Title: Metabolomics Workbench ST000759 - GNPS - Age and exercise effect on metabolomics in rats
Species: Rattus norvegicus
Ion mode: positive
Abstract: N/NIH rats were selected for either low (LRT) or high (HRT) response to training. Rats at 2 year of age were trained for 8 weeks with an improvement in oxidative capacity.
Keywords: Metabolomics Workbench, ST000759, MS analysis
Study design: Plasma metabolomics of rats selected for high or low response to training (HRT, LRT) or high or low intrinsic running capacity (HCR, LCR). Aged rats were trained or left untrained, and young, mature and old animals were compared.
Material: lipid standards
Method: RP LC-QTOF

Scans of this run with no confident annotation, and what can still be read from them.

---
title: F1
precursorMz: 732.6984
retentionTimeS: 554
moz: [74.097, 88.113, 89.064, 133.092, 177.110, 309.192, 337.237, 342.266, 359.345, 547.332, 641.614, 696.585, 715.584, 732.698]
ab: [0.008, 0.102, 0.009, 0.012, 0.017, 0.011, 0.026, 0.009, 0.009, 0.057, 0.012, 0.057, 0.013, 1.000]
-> Low-mass fragments fit 88.113 C5H14N+, 74.097 C4H12N+.

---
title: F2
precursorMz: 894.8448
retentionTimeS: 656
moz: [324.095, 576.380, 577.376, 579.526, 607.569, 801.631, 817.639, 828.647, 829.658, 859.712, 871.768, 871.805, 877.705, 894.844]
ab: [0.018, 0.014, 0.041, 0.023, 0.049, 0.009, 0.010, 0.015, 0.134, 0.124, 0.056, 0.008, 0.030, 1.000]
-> Ion formula C56H112NO6+; adduct and structure open.

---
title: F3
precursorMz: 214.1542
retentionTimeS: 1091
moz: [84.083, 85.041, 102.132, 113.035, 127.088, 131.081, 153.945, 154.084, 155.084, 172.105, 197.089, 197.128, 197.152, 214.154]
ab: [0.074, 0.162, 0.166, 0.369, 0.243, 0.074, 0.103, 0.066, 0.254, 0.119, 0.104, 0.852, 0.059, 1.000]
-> Tentative composition C10H20N3O2+. This ion alone may not settle the call.
Peak assignments: 113.035 C4H5N2O2+ (C6H15N lost); 127.088 C6H11N2O+ (C4H9NO lost); 131.081 C5H11N2O2+ (C5H9N lost); 197.128 C10H17N2O2+ (NH3 lost); 214.154 C10H20N3O2+ (precursor)

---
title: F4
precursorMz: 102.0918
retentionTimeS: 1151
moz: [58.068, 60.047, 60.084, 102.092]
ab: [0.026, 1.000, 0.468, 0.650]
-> Tentative composition C5H12NO+.
